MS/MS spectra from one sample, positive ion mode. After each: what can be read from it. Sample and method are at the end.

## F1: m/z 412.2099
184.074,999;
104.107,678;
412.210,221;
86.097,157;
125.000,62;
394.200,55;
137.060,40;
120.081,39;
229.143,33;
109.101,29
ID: A weak lead: LPC 9:1;O, C17H34NO8P, [M+H]+. (p = 0.75). RT 132 s.
Peak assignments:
86.097 = C5H12N+
104.107 = C5H14NO+
125.000 = C2H6O4P+
137.060 = C8H9O2+
184.074 = C5H15NO4P+
394.200 = C17H33NO7P+ (H2O lost)
412.210 = precursor

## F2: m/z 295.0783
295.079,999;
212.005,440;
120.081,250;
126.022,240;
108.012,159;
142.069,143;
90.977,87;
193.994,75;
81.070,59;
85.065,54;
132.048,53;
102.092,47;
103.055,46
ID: Ion C10H19N2O4S2+, likely [M+H]+ of C10H18N2O4S2; structure open. (p = 0.71). RT 133 s.
Chance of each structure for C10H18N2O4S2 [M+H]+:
CCC(C)C1=NC(C(=O)NCCS(=O)(=O)O)CS1: 50%
none of these: 50%
Peak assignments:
81.070 = C6H9+
85.065 = C5H9O+
102.092 = C5H12NO+ (C5H7NO3S2 lost)
103.055 = C8H7+ (C2H12N2O4S2 lost)
108.012 = C2H6NO2S+ (C8H13NO2S lost)
120.081 = C8H10N+ (C2H9NO4S2 lost)
126.022 = C2H8NO3S+ (C8H11NOS lost)
132.048 = C5H10NOS+ (C5H9NO3S lost)
142.069 = C7H12NS+ (C3H7NO4S lost)
193.994 = C5H8NO3S2+ (C5H11NO lost)
212.005 = C5H10NO4S2+ (C5H9N lost)
295.079 = precursor

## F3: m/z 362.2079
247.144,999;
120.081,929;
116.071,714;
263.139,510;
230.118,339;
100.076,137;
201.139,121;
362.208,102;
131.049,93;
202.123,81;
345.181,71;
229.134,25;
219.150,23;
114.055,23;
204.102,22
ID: Tentatively Val-Phe-Pro, CC(C)C(N)C(=O)NC(Cc1ccccc1)C(=O)N1CCCC1C(=O)O or a related isomer (C19H27N3O4, [M+H]+). Class: Carboxylic acids and derivatives. (p = 0.52). RT 129 s.
Peak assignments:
100.076 = C5H10NO+
116.071 = C5H10NO2+
120.081 = C8H10N+
131.049 = C9H7O+
201.139 = C13H17N2+ (C6H11NO4 lost)
202.123 = C13H16NO+ (C6H12N2O3 lost)
230.118 = C14H16NO2+ (C5H12N2O2 lost)
247.144 = C14H19N2O2+ (C5H9NO2 lost)
263.139 = C14H19N2O3+ (C5H9NO lost)
345.181 = C19H25N2O4+ (NH3 lost)
362.208 = precursor

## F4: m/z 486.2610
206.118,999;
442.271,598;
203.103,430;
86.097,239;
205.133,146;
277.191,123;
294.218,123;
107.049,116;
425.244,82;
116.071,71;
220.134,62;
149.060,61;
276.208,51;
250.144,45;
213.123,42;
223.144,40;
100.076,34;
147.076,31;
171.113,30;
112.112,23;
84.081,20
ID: Neutral losses: CO2 to 442.271. Fragments with one fitting formula: 116.071 C5H10NO2+, 107.049 C7H7O+, 86.097 C5H12N+. Tentative formulas, best first: C26H36N3O6+ (100% of fragment height). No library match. RT 128 s.

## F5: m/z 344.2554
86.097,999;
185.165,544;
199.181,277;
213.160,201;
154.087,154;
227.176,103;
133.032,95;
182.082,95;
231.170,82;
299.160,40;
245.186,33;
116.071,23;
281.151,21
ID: Tentatively Val-Leu-Ile, CCC(C)C(NC(=O)C(CC(C)C)NC(=O)C(N)C(C)C)C(=O)O or a related isomer (C17H33N3O4, [M+H]+). Class: Polypeptides. (p = 0.51). RT 133 s.
Peak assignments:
86.097 = C5H12N+
154.087 = C8H12NO2+ (C9H22N2O2 lost)
182.082 = C9H12NO3+ (C8H22N2O lost)
185.165 = C10H21N2O+ (C7H13NO3 lost)
199.181 = C11H23N2O+ (C6H11NO3 lost)
213.160 = C11H21N2O2+ (C6H13NO2 lost)
227.176 = C12H23N2O2+ (C5H11NO2 lost)
231.170 = C11H23N2O3+ (C6H11NO lost)

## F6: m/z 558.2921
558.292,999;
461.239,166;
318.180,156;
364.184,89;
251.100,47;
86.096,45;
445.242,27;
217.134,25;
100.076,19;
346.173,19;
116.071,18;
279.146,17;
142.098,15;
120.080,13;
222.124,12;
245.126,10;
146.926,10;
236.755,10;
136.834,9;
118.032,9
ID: Fragments with one fitting formula: 142.098 C6H12N3O+, 120.080 C8H10N+, 116.071 C5H10NO2+, 100.076 C5H10NO+, 86.096 C5H12N+. No confident formula. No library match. RT 134 s.

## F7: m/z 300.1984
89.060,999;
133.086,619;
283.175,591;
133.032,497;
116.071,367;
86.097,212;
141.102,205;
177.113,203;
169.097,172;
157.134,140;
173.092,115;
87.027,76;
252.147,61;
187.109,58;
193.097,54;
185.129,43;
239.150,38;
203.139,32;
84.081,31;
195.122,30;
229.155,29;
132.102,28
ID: Fragments with one fitting formula: 116.071 C5H10NO2+, 89.060 C4H9O2+, 86.097 C5H12N+. No confident formula. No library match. RT 123 s.

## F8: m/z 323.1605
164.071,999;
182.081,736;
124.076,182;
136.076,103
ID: Tentative composition C16H23N2O5+. (p = 0.51). RT 136 s.
Peak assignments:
124.076 = C7H10NO+ (C9H13NO4 lost)
136.076 = C8H10NO+ (C8H13NO4 lost)
164.071 = C9H10NO2+ (C7H13NO3 lost)
182.081 = C9H12NO3+ (C7H11NO2 lost)

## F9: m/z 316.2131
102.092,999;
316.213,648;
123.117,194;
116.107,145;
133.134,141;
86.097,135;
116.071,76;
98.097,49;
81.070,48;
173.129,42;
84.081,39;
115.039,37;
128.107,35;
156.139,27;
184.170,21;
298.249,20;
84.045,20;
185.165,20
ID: Ion C16H30NO5+, likely [M+H]+ of C16H29NO5; structure open. This scan alone may not settle the call. (p = 0.81). RT 127 s.
Chance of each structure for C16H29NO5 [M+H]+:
COC(=O)CCC(=O)OCCN1C(C)(C)CC(O)CC1(C)C: 9%
CC1(C)CC(OC(=O)CCCC(=O)O)CC(C)(C)N1CCO (in silico): 3%
none of these: 88%
Peak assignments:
81.070 = C6H9+
86.097 = C5H12N+
98.097 = C6H12N+
102.092 = C5H12NO+
116.071 = C5H10NO2+
116.107 = C6H14NO+
123.117 = C9H15+ (C7H15NO5 lost)
316.213 = precursor

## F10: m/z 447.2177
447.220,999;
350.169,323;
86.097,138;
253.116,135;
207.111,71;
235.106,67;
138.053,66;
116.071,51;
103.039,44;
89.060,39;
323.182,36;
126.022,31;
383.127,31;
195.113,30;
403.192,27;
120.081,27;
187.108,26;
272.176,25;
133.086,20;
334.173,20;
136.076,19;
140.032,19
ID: Fragments with one fitting formula: 136.076 C8H10NO+, 120.081 C8H10N+, 116.071 C5H10NO2+, 103.039 C4H7O3+, 89.060 C4H9O2+, 86.097 C5H12N+. No confident formula. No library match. RT 130 s.

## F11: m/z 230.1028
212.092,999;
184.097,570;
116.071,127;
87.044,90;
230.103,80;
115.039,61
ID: Likely 1-(4-carboxybutanoyl)pyrrolidine-2-carboxylic acid, O=C(O)CCCC(=O)N1CCCC1C(=O)O (C10H15NO5, [M+H]+). Class: Carboxylic acids and derivatives. (p = 0.72). RT 122 s.
Chance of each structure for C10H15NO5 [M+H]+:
1-(4-carboxybutanoyl)pyrrolidine-2-carboxylic acid, O=C(O)CCCC(=O)N1CCCC1C(=O)O: 72%
1-[(3R)-3-carboxybutanoyl]pyrrolidine-2-carboxylic acid, CC(CC(=O)N1CCCC1C(=O)O)C(=O)O: 3%
none of these: 25%
Peak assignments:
87.044 = C4H7O2+ from *CCCC(=O)O
115.039 = C5H7O3+ from *C(=O)CCCC(=O)O
116.071 = C5H10NO2+ from *N1CCCC1C(=O)O
184.097 = C9H14NO3+ (CH2O2 lost)
212.092 = C10H14NO4+ (H2O lost)
230.103 = precursor

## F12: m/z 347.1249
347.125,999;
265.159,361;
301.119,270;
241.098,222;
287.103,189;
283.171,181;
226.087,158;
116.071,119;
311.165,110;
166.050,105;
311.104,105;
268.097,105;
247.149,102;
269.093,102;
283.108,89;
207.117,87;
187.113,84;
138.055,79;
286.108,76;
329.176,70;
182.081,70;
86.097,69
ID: Probably not a sample metabolite as such: calcium adduct ion, CaC13H25NO7+. (p = 0.54). RT 134 s.

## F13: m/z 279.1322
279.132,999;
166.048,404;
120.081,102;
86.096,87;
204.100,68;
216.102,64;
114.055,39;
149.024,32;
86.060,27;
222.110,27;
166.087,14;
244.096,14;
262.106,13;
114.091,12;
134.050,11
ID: Ion C12H20N2NaO4+, likely [M+Na]+ of C12H20N2O4; structure open. Class: Carboxylic acids and derivatives. Another ion of the same compound would help confirm this. (p = 0.85). RT 135 s.
Peak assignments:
86.060 = C4H8NO+ (C8H12NNaO3 lost)
86.096 = C5H12N+ (C7H8NNaO4 lost)
114.055 = C5H8NO2+ (C7H12NNaO2 lost)
120.081 = C8H10N+ (C4H10NNaO4 lost)
149.024 = C8H5O3+ (C4H15N2NaO lost)
166.048 = C6H9NNaO3+ (C6H11NO lost)
204.100 = C10H15NNaO2+ (C2H5NO2 lost)
222.110 = C10H17NNaO3+ (C2H3NO lost)
279.132 = precursor

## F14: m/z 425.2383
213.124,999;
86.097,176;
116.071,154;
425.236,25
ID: Tentative composition C20H33N4O6+. Class: Polypeptides. (p = 0.80). RT 128 s.
Peak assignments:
86.097 = C5H12N+
116.071 = C5H10NO2+
213.124 = C10H17N2O3+
425.236 = precursor

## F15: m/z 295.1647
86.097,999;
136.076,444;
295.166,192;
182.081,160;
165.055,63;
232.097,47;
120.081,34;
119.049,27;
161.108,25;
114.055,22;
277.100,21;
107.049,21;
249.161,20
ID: Tentatively H-Leu-Tyr-OH, CC(C)CC(N)C(=O)NC(Cc1ccc(O)cc1)C(=O)O or a related isomer (C15H22N2O4, [M+H]+). Class: Carboxylic acids and derivatives. (p = 0.63). RT 122 s.
Chance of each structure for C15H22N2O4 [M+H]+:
H-Leu-Tyr-OH, CC(C)CC(N)C(=O)NC(Cc1ccc(O)cc1)C(=O)O: 63%
Ile-Tyr, CCC(C)C(N)C(=O)NC(Cc1ccc(O)cc1)C(=O)O: 11%
none of these: 26%
Peak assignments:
86.097 = C5H12N+
136.076 = C8H10NO+ (C7H13NO3 lost)
165.055 = C9H9O3+ (C6H14N2O lost)
182.081 = C9H12NO3+ (C6H11NO lost)
232.097 = C13H14NO3+ (C2H9NO lost)
295.166 = precursor

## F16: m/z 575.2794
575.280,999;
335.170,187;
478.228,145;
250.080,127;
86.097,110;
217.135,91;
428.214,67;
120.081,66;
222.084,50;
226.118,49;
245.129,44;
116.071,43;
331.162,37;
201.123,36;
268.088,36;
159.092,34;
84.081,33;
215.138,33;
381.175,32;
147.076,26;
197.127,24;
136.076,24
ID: Fragments with one fitting formula: 159.092 C10H11N2+, 147.076 C5H11N2O3+, 136.076 C8H10NO+, 120.081 C8H10N+, 116.071 C5H10NO2+, 86.097 C5H12N+, 84.081 C5H10N+. No confident formula. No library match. RT 125 s.

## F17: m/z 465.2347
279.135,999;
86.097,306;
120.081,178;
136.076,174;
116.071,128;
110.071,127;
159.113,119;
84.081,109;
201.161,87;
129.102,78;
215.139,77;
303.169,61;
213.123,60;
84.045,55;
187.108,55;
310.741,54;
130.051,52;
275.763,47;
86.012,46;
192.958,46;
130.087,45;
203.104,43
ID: Ion C22H33N4O7+, likely [M+H]+ of C22H32N4O7; structure open. Class: Polypeptides. This scan alone may not settle the call. (p = 0.88). RT 125 s.
Peak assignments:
84.045 = C4H6NO+
84.081 = C5H10N+
86.097 = C5H12N+
110.071 = C5H8N3+
116.071 = C5H10NO2+
120.081 = C8H10N+
129.102 = C6H13N2O+
130.051 = C5H8NO3+
130.087 = C6H12NO2+
136.076 = C8H10NO+
159.113 = C7H15N2O2+
187.108 = C8H15N2O3+
201.161 = C10H21N2O2+
203.104 = C8H15N2O4+
213.123 = C10H17N2O3+
215.139 = C10H19N2O3+
279.135 = C14H19N2O4+ (C8H14N2O3 lost)

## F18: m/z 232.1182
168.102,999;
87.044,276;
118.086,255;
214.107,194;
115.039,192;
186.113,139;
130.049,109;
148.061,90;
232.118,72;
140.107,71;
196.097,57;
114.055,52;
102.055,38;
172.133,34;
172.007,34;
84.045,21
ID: Likely CC(C)C(NC(=O)CCCC(=O)O)C(=O)O (C10H17NO5, [M+H]+). Class: Carboxylic acids and derivatives. (p = 0.73). RT 128 s.
Chance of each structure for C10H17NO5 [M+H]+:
CC(C)C(NC(=O)CCCC(=O)O)C(=O)O: 73%
5-[[(1R)-1-carboxybutyl]amino]-5-oxopentanoic acid, CCCC(NC(=O)CCCC(=O)O)C(=O)O: 4%
none of these: 23%
Peak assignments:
87.044 = C4H7O2+ from *CCCC(=O)O
114.055 = C5H8NO2+ (C5H10O3 lost)
115.039 = C5H7O3+ from *C(=O)CCCC(=O)O
118.086 = C5H12NO2+ from *NC(C(=O)O)C(C)C
130.049 = C5H8NO3+ from *NC(=O)CCCC(=O)O
140.107 = C8H14NO+ (C2H4O4 lost)
148.061 = C5H10NO4+ (C5H8O lost)
168.102 = C9H14NO2+ (CH2O2 + H2O lost)
186.113 = C9H16NO3+ (CH2O2 lost)
196.097 = C10H14NO3+ (2 H2O lost)
214.107 = C10H16NO4+ (H2O lost)
232.118 = precursor

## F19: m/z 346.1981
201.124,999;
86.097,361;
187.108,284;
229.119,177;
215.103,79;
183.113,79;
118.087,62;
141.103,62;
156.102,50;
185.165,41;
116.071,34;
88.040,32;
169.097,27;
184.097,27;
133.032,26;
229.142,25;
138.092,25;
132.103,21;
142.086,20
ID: Tentatively Asp-Leu-Val, CC(C)CC(NC(=O)C(N)CC(=O)O)C(=O)NC(C(=O)O)C(C)C or a related isomer (C15H27N3O6, [M+H]+). (p = 0.52). RT 126 s.
Chance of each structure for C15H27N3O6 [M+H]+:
Asp-Leu-Val, CC(C)CC(NC(=O)C(N)CC(=O)O)C(=O)NC(C(=O)O)C(C)C: 8%
Asp-Ile-Val, CCC(C)C(NC(=O)C(N)CC(=O)O)C(=O)NC(C(=O)O)C(C)C: 7%
none of these: 85%
Peak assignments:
86.097 = C5H12N+
118.087 = C5H12NO2+
141.103 = C7H13N2O+
156.102 = C8H14NO2+ (C7H14N2O4 lost)
183.113 = C9H15N2O2+ (C6H13NO4 lost)
185.165 = C10H21N2O+ (C5H7NO5 lost)
187.108 = C8H15N2O3+ (C7H13NO3 lost)
201.124 = C9H17N2O3+ (C6H11NO3 lost)
215.103 = C9H15N2O4+ (C6H13NO2 lost)
229.119 = C10H17N2O4+ (C5H11NO2 lost)

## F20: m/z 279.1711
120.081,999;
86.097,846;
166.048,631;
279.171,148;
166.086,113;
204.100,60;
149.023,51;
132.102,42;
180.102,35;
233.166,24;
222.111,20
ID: Tentatively H-Leu-Phe-OH, CC(C)CC(N)C(=O)NC(Cc1ccccc1)C(=O)O or a related isomer (C15H22N2O3, [M+H]+). Class: Carboxylic acids and derivatives. (p = 0.51). RT 134 s.
Chance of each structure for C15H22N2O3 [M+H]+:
H-Leu-Phe-OH, CC(C)CC(N)C(=O)NC(Cc1ccccc1)C(=O)O: 51%
H-Ile-Phe, CCC(C)C(N)C(=O)NC(Cc1ccccc1)C(=O)O: 6%
none of these: 43%
Peak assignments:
86.097 = C5H12N+ (C10H11NO3 lost)
120.081 = C8H10N+ (C7H13NO3 lost)
132.102 = C6H14NO2+ (C9H9NO lost)
149.023 = C8H5O3+ (C7H18N2 lost)
166.086 = C9H12NO2+ (C6H11NO lost)
279.171 = precursor

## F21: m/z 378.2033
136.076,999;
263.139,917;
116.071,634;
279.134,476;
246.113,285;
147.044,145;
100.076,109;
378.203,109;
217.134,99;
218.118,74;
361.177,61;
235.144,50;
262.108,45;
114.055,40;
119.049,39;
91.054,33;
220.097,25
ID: Tentatively Val-Tyr-Pro, CC(C)C(N)C(=O)NC(Cc1ccc(O)cc1)C(=O)N1CCCC1C(=O)O or a related isomer (C19H27N3O5, [M+H]+). Class: Carboxylic acids and derivatives. (p = 0.52). RT 123 s.
Chance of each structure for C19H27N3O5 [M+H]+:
Val-Tyr-Pro, CC(C)C(N)C(=O)NC(Cc1ccc(O)cc1)C(=O)N1CCCC1C(=O)O: 13%
NCCCCC(=O)NC(Cc1ccc(O)cc1)C(=O)N1CCCC1C(=O)O (in silico): 11%
Tyr-Val-Pro, CC(C)C(NC(=O)C(N)Cc1ccc(O)cc1)C(=O)N1CCCC1C(=O)O: 7%
none of these: 69%
Peak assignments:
100.076 = C5H10NO+
116.071 = C5H10NO2+
136.076 = C8H10NO+
147.044 = C9H7O2+
217.134 = C13H17N2O+ (C6H11NO4 lost)
218.118 = C13H16NO2+ (C6H12N2O3 lost)
235.144 = C13H19N2O2+ (C6H9NO3 lost)
246.113 = C14H16NO3+ (C5H12N2O2 lost)
262.108 = C14H16NO4+ (C5H12N2O lost)
263.139 = C14H19N2O3+ (C5H9NO2 lost)
279.134 = C14H19N2O4+ (C5H9NO lost)
361.177 = C19H25N2O5+ (NH3 lost)
378.203 = precursor

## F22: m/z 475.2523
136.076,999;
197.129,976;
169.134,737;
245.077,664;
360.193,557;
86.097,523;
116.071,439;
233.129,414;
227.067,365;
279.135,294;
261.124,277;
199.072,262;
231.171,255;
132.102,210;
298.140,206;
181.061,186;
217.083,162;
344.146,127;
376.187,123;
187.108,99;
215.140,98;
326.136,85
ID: Fragments with one fitting formula: 169.134 C9H17N2O+, 136.076 C8H10NO+, 132.102 C6H14NO2+, 116.071 C5H10NO2+, 86.097 C5H12N+. Tentative formulas, best first: C19H35N6O8+ (100% of fragment height). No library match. RT 127 s.

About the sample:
Organism: Mus musculus
Instrument: Q Exactive
Study design: Fecal metabolomics of mice in four groups combining bile salt hydrolase status (BSH+ or BSH-) with air or intermittent hypoxia exposure. The study asks how hypoxia and bile salt hydrolase activity change the fecal bile acid and metabolite profile.
Sample: material: feces
Dataset: IHCair BSH mouse fecal QE
Tags: mouse, fecal, hypoxia, bile salt hydrolase, bile
